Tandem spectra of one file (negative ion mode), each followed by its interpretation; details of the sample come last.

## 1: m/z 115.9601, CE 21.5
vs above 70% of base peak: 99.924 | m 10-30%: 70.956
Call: Likely inorganic or metal-containing ion. This scan alone may not settle the call. The spectrum may be mixed. RT 4.7 min.

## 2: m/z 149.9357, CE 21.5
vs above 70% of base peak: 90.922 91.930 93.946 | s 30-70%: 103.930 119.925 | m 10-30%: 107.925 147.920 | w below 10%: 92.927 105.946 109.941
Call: Likely inorganic or metal-containing ion. RT 4.6 min.

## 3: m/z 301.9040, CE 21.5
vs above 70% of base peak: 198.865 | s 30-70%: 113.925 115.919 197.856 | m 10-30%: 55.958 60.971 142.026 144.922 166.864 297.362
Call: Likely inorganic or metal-containing ion. RT 4.6 min.

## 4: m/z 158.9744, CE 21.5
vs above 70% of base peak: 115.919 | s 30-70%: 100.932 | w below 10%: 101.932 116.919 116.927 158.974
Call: Likely inorganic or metal-containing ion. RT 4.6 min.

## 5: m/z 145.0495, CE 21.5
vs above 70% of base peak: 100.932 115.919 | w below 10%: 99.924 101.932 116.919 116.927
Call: Likely inorganic or metal-containing ion. The spectrum may be mixed. RT 4.6 min.

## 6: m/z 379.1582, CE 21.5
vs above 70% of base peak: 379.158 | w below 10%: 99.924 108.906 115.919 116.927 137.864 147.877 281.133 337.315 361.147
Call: Mass differences fit H2O to 361.147. No confident formula. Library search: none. RT 4.6 min.

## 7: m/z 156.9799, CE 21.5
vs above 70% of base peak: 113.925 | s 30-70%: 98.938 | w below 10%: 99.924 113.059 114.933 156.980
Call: Likely inorganic or metal-containing ion. RT 4.6 min.

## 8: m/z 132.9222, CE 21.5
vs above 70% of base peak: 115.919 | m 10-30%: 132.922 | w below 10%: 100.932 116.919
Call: Likely inorganic or metal-containing ion. This scan alone may not settle the call. RT 4.6 min.

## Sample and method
Organism or sample type: Solanum lycopersicum
Mass spectrometer: Thermo Q Exactive Plus Orbitrap
This injection: treatment: control (no waterlogging); extract: isopropanol/chloroform/methanol lipid extraction; strain: Moneymaker; method: C30 reversed phase, negative mode; material: roots; chromatography: Reversed phase; Thermo Accucore C30 (150 x 2.1mm,2.6um)
Data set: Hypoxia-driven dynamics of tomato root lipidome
